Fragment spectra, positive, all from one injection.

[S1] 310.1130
- 97.0292 ... 100.0 "C5H5O2+"
- 292.1028 ... 96.3 "C11H18NO8+ (loss of H2O)"
- 274.0901 ... 88.2
- 84.0433 ... 69.1
- 256.0849 ... 66.5
- 208.0596 ... 65.7 "C10H10NO4+"
- 226.0686 ... 62.9
- 180.0629 ... 51.5
- 130.0479 ... 50.5
- 45.0344 ... 46.9 "C2H5O+"
- 142.0500 ... 44.3 "C6H8NO3+"
- 148.0601 ... 40.8 "C5H10NO4+"
- 57.0693 ... 39.1 "C4H9+"
- 98.0313 ... 33.5
- 114.0546 ... 33.3 "C5H8NO2+"
- 238.0720 ... 26.7 "C11H12NO5+ (loss of H8O4)"
- 143.0550 ... 25.5
- 210.0764 ... 24.5 "C10H12NO4+"
- 109.0290 ... 24.4 "C6H5O2+"
- 246.0966 ... 24.3 "C10H16NO6+ (loss of CH2O2 + H2O)"
- 124.0727 ... 22.3
- 97.1021 ... 21.4
Interpretation: Likely formula C11H19NO9 ([M+H]+, ion C11H20NO9+). It comes off at 44.7 min.

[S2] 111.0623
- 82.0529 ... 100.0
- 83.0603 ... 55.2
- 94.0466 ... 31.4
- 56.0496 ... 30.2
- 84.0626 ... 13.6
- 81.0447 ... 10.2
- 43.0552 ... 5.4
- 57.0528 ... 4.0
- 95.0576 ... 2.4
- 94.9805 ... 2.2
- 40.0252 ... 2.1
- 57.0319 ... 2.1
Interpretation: No formula scored well. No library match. It comes off at 39.0 min.

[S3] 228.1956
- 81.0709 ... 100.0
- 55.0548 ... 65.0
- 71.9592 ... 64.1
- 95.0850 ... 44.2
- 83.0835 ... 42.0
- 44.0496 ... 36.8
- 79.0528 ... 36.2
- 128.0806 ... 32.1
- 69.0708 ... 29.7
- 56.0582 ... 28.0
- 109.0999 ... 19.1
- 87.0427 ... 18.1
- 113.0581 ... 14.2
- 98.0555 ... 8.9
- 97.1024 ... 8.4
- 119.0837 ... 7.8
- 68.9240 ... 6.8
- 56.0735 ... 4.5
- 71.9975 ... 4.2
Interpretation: Ion formula probably C13H26NO2+. It comes off at 43.9 min.

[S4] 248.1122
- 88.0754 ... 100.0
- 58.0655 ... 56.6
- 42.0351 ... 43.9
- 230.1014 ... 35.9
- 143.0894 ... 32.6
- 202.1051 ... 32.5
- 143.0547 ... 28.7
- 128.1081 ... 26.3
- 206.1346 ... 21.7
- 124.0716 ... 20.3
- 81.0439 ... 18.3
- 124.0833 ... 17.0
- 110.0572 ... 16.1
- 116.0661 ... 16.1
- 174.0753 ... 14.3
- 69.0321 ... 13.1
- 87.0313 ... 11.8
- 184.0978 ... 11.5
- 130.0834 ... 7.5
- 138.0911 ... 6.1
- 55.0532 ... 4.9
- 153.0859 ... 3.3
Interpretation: Ion formula C10H18NO6+; adduct and structure open. This scan alone may not settle the call. It comes off at 33.2 min.

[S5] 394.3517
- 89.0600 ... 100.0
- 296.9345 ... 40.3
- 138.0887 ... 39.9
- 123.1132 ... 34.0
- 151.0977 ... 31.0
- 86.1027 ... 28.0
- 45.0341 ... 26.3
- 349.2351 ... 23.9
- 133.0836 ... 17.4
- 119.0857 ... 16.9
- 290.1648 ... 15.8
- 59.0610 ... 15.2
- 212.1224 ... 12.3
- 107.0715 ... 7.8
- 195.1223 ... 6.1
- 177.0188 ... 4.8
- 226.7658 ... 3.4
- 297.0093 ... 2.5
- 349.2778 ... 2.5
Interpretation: Ion formula C21H48NO5+; adduct and structure open. This scan alone may not settle the call. Some main peaks are unassigned, so the spectrum may be mixed. It comes off at 34.1 min.

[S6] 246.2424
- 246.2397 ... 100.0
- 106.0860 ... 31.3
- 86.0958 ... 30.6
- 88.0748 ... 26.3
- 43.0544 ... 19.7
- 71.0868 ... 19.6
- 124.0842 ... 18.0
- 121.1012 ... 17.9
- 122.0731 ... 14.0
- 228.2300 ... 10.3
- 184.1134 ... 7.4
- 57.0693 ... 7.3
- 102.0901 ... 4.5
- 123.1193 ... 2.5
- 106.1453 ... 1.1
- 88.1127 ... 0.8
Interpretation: Ranked ion formulas (unconfirmed): C14H32NO2+ 0.87. The first would be C14H31NO2 as [M+H]+. Assuming C14H32NO2+: main product ions: 121.1012 C9H13+, 106.0860 C4H12NO2+, 88.0748 C4H10NO+, 86.0958 C5H12N+, 57.0693 C4H9+, 43.0544 C3H7+. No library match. It comes off at 32.4 min.

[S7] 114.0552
- 56.0499 ... 100.0 "C3H6N+ (loss of C2H2O2)"
- 59.0129 ... 23.6 "C2H3O2+ (loss of C3H5N)"
- 86.0602 ... 10.7 "C4H8NO+ (loss of CO)"
- 42.0343 ... 9.9 "C2H4N+ (loss of C3H4O2)"
- 69.0569 ... 3.5
- 44.0497 ... 2.6
- 58.0315 ... 2.4
Interpretation: Likely formula C5H7NO2 ([M+H]+, ion C5H8NO2+). It comes off at 41.2 min.
Ranked candidates for C5H7NO2 [M+H]+: N-Methylsuccinimide, CN1C(=O)CCC1=O 9%; 2-ethylidene-1,3-oxazolidin-4-one, CC=C1NC(=O)CO1 3%; other 88%

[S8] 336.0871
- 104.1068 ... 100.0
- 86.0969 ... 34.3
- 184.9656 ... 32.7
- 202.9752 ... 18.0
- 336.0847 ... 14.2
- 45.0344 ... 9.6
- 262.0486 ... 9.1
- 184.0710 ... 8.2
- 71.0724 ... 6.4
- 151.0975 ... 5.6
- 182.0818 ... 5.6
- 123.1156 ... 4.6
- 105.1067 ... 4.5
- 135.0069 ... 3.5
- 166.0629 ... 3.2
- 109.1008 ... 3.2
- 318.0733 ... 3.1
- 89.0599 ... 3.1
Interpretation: Small ions: 104.1068 C5H14NO+, 86.0969 C5H12N+. Commonly read as 104.1068 (choline), though other structures fit. No formula scored well. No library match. It comes off at 34.6 min.

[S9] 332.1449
- 204.1117 ... 100.0
- 170.0914 ... 73.9 "C7H12N3O2+"
- 252.1346 ... 66.5 "C12H18N3O3+ (loss of CH4O4)"
- 270.1433 ... 35.6 "C12H20N3O4+ (loss of CH2O3)"
- 124.0861 ... 33.3 "C6H10N3+"
- 234.1225 ... 29.1 "C12H16N3O2+ (loss of CH6O5)"
- 81.0337 ... 28.2 "C5H5O+"
- 109.0769 ... 25.7 "C6H9N2+"
- 126.1007 ... 22.1
- 192.1106 ... 21.2
- 216.1092 ... 19.7
- 206.1245 ... 18.8
- 208.1089 ... 17.8
- 332.1420 ... 17.2 "precursor"
- 109.1127 ... 14.8
- 220.1028 ... 13.6
- 97.0737 ... 13.4
- 288.1555 ... 13.3 "C12H22N3O5+ (loss of CO2)"
- 223.1055 ... 11.5
- 153.0851 ... 11.2
- 81.0696 ... 9.3 "C6H9+"
- 87.0416 ... 9.1
Interpretation: Likely formula C13H21N3O7 ([M+H]+, ion C13H22N3O7+). It comes off at 38.0 min.
Ranked candidates for C13H21N3O7 [M+H]+: Cn1cnc(CC(NCC(=O)C(O)C(O)C(O)CO)C(=O)O)c1 (in silico) 8%; Cn1cnc(CC(NCC2(O)OC(CO)C(O)C2O)C(=O)O)c1 (in silico) 4%; other 88%

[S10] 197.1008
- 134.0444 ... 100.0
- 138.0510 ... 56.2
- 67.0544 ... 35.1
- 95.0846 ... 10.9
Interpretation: Tentatively Arginine, NC(N)=NCCCC(N)C(=O)O (C6H14N4O2, [M+Na]+). Likely class: Carboxylic acids and derivatives. This ion alone may not settle the call. It comes off at 45.0 min.

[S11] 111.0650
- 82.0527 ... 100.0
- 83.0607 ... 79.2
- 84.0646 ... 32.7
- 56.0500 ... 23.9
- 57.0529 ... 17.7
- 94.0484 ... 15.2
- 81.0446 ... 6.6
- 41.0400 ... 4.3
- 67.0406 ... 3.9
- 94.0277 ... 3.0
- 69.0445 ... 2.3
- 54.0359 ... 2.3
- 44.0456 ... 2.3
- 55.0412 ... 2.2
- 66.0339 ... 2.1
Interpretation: Small ions: 83.0607 C4H7N2+, 81.0446 C4H5N2+. No formula scored well. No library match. It comes off at 38.8 min.

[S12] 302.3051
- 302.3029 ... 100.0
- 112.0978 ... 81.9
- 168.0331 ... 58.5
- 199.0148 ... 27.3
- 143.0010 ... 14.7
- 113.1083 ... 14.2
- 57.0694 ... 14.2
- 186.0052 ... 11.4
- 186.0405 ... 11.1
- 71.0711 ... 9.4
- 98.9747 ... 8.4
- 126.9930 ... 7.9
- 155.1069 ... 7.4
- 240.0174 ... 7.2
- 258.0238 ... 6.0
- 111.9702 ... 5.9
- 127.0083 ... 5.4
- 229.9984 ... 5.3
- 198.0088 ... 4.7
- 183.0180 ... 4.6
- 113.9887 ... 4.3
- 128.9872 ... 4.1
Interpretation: Small ions: 57.0694 C4H9+. No formula scored well. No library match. It comes off at 42.1 min.

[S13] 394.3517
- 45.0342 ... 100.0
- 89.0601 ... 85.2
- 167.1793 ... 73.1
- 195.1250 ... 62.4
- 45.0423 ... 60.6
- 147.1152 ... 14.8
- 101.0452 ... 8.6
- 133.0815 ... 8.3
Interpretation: Small ions: 167.1793 C12H23+, 89.0601 C4H9O2+, 45.0342 C2H5O+. Commonly read as 89.0601 (polyethylene glycol unit), though other structures fit. No formula scored well. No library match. It comes off at 32.4 min.

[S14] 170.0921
- 96.0682 ... 100.0
- 95.0610 ... 25.1 "C5H7N2+ (loss of C2H5NO2)"
- 125.0713 ... 15.9 "C6H9N2O+ (loss of CH3NO)"
- 95.0836 ... 13.8
- 52.9475 ... 12.2
- 109.0749 ... 11.3 "C6H9N2+ (loss of CH3NO2)"
- 126.1015 ... 10.7
- 68.0501 ... 9.4 "C4H6N+"
- 97.0742 ... 9.1
- 107.0618 ... 9.0
- 153.0644 ... 8.2
- 85.0742 ... 5.4
- 78.9485 ... 4.7
- 55.0409 ... 4.4
- 41.0383 ... 3.3
- 125.1006 ... 2.7
Interpretation: Tentatively 3-methylhistidine, Cn1cncc1CC(N)C(=O)O (C7H11N3O2, [M+H]+). Likely class: Carboxylic acids and derivatives. This scan alone may not settle the call. It comes off at 42.5 min.
Ranked candidates for C7H11N3O2 [M+H]+: 3-methylhistidine, Cn1cncc1CC(N)C(=O)O 55%; 1-Methyl-L-histidine, Cn1cnc(CC(N)C(=O)O)c1 17%; other 28%

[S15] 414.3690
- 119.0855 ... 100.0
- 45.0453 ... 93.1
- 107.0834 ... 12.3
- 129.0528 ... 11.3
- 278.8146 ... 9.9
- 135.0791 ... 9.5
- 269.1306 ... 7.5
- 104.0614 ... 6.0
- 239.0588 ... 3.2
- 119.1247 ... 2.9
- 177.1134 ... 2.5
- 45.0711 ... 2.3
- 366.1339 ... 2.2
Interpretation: Small ions: 119.0855 C9H11+. Ranked ion formulas (unconfirmed): C23H48N3O3+ 0.46. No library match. It comes off at 37.4 min.

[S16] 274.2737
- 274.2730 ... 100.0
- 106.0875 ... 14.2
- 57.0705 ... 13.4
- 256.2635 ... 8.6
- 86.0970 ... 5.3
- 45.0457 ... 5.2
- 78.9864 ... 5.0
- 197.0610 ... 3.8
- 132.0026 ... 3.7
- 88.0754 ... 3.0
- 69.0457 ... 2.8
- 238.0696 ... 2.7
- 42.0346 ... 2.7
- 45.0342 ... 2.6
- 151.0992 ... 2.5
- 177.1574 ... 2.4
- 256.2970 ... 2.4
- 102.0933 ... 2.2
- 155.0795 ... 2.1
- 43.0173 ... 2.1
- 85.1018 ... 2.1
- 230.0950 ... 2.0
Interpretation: Ion formula C16H36NO2+; adduct and structure open. It comes off at 38.4 min.

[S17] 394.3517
- 89.0603 ... 100.0
- 195.1211 ... 56.0
- 120.0811 ... 20.3
- 110.0698 ... 15.9
- 59.0613 ... 8.8
- 223.0944 ... 7.2
- 89.0952 ... 5.0 "C5H13O+"
- 45.0313 ... 3.3
Interpretation: Ion formula probably C21H48NO5+. Likely class: Organooxygen compounds. This scan alone may not settle the call. It comes off at 44.7 min.

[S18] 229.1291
- 70.0650 ... 100.0 "C4H8N+"
- 166.0971 ... 35.6 "C8H12N3O+ (loss of CH5NO2)"
- 114.0651 ... 19.3 "C4H8N3O+"
- 83.0863 ... 9.7 "C6H11+"
- 119.0861 ... 9.6
- 211.0518 ... 8.3
- 82.0713 ... 6.1
- 51.9408 ... 6.1
- 197.0938 ... 4.9
- 116.0658 ... 4.6
- 109.1037 ... 4.4
- 82.9448 ... 4.2
- 71.0475 ... 4.0
- 44.0489 ... 3.4
- 67.0289 ... 3.0
- 139.0828 ... 2.8
- 184.1038 ... 2.6
- 166.1336 ... 2.1
- 128.9457 ... 2.1
Interpretation: [M+H]+ of C9H16N4O3, probably CC1NC(=NCCCC(N)C(=O)O)N=C1O. Likely class: Carboxylic acids and derivatives. It comes off at 37.6 min.
Ranked candidates for C9H16N4O3 [M+H]+: CC1NC(=NCCCC(N)C(=O)O)N=C1O 84%; other 16%

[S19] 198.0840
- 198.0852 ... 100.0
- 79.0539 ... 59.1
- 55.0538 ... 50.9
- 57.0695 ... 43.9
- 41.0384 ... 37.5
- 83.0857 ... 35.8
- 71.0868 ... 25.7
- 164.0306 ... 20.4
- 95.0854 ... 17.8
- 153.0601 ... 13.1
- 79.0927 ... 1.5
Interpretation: Small ions: 41.0384 C3H5+. No formula scored well. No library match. It comes off at 36.7 min.

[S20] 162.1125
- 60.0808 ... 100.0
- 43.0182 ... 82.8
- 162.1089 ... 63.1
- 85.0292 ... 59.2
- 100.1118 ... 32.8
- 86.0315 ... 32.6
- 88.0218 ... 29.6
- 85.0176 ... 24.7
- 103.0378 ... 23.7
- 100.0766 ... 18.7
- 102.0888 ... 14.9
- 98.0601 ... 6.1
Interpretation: Precursor loses C3H9N to 103.0378. Ranked ion formulas (unconfirmed): C7H16NO3+ 0.74. Assuming C7H16NO3+: fragment formulas: 100.1118 C6H14N+, 100.0766 C5H10NO+, 98.0601 C5H8NO+, 85.0292 C4H5O2+, 60.0808 C3H10N+, 43.0182 C2H3O+. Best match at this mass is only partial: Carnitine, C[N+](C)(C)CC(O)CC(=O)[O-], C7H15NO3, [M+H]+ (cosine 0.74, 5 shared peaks). It comes off at 33.9 min.

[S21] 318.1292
- 190.0955 ... 100.0
- 270.2777 ... 55.1
- 154.0961 ... 43.8
- 238.1193 ... 41.7 "C11H16N3O3+ (loss of CH4O4)"
- 81.0320 ... 39.0 "C3H3N3+•"
- 272.0557 ... 27.7
- 43.0548 ... 27.5 "C3H7+"
- 81.0423 ... 23.6
- 110.0703 ... 21.1 "C5H8N3+"
- 156.0728 ... 20.4
- 56.0496 ... 16.8 "C3H6N+"
- 300.2812 ... 16.4
- 239.1231 ... 14.7
- 111.0425 ... 14.3 "C4H5N3O+•"
- 57.0697 ... 13.8 "C4H9+"
- 258.0363 ... 13.6
- 124.0875 ... 11.4 "C6H10N3+"
- 219.1694 ... 11.4
- 55.0558 ... 10.6
- 300.2152 ... 10.3
- 194.0905 ... 9.7
- 138.0640 ... 8.9
Interpretation: Ion formula probably C12H20N3O7+. The call may need more than this one scan. It comes off at 45.1 min.
Ranked candidates for C12H19N3O7 [M+H]+: N-(1-Deoxy-1-fructosyl)histidine, O=C(O)C(Cc1c[nH]cn1)NCC1(O)OC(CO)C(O)C1O 10%; <small>D</small>-Fructose-<small>L</small>-histidine, O=C(O)C(Cc1cnc[nH]1)NCC(=O)C(O)C(O)C(O)CO 9%; other 81%

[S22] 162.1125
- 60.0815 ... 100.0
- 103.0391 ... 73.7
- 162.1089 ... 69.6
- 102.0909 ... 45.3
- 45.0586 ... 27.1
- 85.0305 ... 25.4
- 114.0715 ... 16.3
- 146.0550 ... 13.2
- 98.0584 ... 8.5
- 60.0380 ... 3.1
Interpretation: Precursor loses C3H9N to 103.0391, C2H4O2 to 102.0909. Ranked ion formulas (unconfirmed): C7H16NO3+ 0.71. Assuming C7H16NO3+: assigned ions: 103.0391 C4H7O3+, 102.0909 C5H12NO+, 60.0815 C3H10N+. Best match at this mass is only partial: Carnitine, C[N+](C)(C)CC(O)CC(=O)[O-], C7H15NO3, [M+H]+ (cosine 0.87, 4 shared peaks). It comes off at 36.8 min.

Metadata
Sample origin: Homo sapiens
MS platform: 6545 Q-TOF LC/MS
Dose: 10 uL injection
Study: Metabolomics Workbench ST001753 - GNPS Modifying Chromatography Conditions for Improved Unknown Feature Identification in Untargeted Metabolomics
